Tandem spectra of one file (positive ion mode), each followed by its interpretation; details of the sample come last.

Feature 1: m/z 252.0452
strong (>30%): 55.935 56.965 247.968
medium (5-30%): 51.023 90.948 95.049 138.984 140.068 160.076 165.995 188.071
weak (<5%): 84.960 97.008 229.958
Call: Likely inorganic or metal-containing ion. Estimated probability 0.80. tR 112 s.

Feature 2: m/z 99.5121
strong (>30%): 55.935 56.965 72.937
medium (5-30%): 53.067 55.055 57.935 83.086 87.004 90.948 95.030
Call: Formula: undetermined. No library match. tR 129 s.

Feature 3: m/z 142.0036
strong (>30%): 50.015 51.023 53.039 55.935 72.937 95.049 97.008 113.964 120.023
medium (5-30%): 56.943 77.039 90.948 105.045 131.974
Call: Ion formula C6H5O2S+; adduct and structure open. What was isolated is the M+1 isotope of that ion. tR 260 s.

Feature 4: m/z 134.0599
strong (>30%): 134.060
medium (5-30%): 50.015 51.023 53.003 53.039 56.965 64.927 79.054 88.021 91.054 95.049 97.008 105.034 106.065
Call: Likely formula C8H7NO ([M+H]+, ion C8H8NO+). Estimated probability 0.84. tR 376 s.
Ranked candidates for C8H7NO [M+H]+: Isoindolin-1-one, OC1=NCc2ccccc21: 0.27 | other: 0.73
Peaks: 134.060: precursor | 106.065: C7H8N+ (CO lost) | 105.034: C7H5O+ (CH3N lost) | 95.049: C6H7O+ (C2HN lost) | 91.054: C7H7+ (HNCO lost) | 79.054: C6H7+ (C2HNO lost) | 53.039: C4H5+ (C4H3NO lost) | 53.003: C3HO+ (C5H7N lost) | 51.023: C4H3+ (C4H5NO lost) | 50.015: C4H2+•

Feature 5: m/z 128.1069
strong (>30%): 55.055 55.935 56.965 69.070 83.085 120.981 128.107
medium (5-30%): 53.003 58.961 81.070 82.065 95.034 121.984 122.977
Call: Ion formula C7H14NO+; adduct and structure open. tR 512 s.

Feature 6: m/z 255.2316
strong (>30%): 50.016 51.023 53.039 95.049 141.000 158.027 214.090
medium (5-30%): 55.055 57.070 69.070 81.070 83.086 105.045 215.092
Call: Ion formula C16H31O2+; adduct and structure open. Estimated probability 0.98. tR 742 s.
Peaks: 95.049: C6H7O+ | 83.086: C6H11+ | 81.070: C6H9+ | 69.070: C5H9+ | 57.070: C4H9+ | 55.055: C4H7+ | 53.039: C4H5+ | 51.023: C4H3+ | 50.016: C4H2+•

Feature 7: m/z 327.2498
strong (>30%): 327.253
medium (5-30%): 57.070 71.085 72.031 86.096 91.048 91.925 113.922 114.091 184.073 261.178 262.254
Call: Fragments with one fitting formula: 86.096 C5H12N+, 71.085 C5H11+, 57.070 C4H9+. Formula: undetermined. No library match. tR 831 s.

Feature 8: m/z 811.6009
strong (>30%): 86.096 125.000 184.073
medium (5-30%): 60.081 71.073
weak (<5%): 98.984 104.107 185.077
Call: A weak lead: PC 38:4, C46H84NO8P, [M+H]+. What was isolated is the M+1 isotope of that ion. Estimated probability 0.58. tR 848 s.

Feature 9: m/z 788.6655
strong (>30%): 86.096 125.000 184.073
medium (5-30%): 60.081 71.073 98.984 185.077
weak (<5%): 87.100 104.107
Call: Fragments with one fitting formula: 86.096 C5H12N+, 60.081 C3H10N+. Formula: undetermined. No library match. tR 859 s.

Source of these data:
Sample origin: Homo sapiens
MS platform: Q Exactive
Study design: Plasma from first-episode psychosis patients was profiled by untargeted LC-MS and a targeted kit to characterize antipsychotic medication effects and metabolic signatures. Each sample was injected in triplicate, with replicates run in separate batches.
Material: plasma
Clinical group: first episode psychosis
Project: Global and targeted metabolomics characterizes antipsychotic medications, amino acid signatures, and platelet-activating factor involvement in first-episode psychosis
